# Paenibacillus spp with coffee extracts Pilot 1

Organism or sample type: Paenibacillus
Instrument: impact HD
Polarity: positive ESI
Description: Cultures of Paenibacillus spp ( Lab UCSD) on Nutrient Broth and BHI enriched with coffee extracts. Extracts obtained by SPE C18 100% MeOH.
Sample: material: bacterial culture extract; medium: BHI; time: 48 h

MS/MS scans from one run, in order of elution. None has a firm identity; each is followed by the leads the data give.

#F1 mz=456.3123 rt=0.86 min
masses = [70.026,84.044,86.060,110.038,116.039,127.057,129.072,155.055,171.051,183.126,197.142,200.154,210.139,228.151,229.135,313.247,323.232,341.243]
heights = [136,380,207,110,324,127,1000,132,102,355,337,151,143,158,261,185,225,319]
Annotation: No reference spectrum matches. No formula scored well. Fragments with one fitting formula: 86.060 C4H8NO+, 84.044 C4H6NO+.

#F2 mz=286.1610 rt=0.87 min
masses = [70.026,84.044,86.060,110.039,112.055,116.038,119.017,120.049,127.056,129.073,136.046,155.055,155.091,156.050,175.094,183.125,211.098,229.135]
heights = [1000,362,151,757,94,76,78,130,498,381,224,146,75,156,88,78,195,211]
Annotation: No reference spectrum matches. No formula scored well. Fragments with one fitting formula: 86.060 C4H8NO+, 84.044 C4H6NO+.

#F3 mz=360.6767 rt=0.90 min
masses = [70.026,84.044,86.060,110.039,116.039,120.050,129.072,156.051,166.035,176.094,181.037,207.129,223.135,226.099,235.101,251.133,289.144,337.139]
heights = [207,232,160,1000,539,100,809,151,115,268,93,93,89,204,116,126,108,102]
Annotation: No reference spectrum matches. No formula scored well. Fragments with one fitting formula: 86.060 C4H8NO+, 84.044 C4H6NO+.

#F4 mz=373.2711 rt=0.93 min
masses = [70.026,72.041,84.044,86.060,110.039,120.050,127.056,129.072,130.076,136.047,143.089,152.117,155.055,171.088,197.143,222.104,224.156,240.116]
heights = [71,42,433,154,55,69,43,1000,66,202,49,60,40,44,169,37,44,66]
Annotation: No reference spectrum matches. No formula scored well. Fragments with one fitting formula: 86.060 C4H8NO+, 84.044 C4H6NO+.

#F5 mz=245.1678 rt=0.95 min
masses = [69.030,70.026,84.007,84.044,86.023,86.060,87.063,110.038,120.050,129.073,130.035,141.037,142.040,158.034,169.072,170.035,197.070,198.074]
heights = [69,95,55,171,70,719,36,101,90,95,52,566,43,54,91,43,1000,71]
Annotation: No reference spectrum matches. No formula scored well. Fragments with one fitting formula: 86.060 C4H8NO+, 84.044 C4H6NO+.

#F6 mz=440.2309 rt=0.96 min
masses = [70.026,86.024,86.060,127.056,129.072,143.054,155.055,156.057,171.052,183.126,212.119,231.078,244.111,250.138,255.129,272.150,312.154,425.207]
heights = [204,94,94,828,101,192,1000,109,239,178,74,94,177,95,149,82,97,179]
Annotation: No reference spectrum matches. No formula scored well. Fragments with one fitting formula: 86.060 C4H8NO+, 86.024 C3H4NO2+.

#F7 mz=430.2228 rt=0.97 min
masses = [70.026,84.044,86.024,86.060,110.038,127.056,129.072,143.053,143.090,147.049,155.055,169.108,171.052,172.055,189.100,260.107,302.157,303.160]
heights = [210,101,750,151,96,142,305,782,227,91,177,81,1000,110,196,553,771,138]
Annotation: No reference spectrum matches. No formula scored well. Fragments with one fitting formula: 169.108 C7H13N4O+, 86.060 C4H8NO+, 86.024 C3H4NO2+, 84.044 C4H6NO+.

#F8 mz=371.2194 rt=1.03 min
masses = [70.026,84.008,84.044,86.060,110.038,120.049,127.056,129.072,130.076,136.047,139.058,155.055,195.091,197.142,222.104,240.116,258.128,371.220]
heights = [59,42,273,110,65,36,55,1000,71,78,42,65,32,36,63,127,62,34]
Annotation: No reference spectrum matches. No formula scored well. Fragments with one fitting formula: 86.060 C4H8NO+, 84.044 C4H6NO+.
